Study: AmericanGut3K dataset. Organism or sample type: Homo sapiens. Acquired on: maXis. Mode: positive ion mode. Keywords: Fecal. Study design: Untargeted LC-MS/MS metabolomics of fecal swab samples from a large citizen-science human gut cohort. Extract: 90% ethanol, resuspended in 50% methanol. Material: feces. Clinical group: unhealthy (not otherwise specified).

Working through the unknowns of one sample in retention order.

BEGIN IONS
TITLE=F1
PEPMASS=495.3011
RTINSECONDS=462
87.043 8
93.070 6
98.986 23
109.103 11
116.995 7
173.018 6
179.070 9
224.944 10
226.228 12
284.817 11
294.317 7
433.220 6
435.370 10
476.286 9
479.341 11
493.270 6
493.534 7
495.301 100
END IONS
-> Ion formula C29H45NaO3P+; adduct and structure open. Another ion of the same compound would help confirm this.

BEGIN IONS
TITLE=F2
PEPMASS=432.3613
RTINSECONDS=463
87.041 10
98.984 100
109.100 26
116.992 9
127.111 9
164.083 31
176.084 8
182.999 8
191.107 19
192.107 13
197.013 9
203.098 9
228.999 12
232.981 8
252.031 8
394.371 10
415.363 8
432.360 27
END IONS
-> Tentative composition C26H46N3O2+. This scan alone may not settle the call. Much of the strong signal is not assigned to this ion.

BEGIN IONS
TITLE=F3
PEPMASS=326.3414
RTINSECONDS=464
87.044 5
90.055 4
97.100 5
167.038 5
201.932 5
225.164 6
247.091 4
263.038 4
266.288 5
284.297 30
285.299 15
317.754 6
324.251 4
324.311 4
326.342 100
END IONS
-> Tentative composition C21H44NO+. This scan alone may not settle the call.
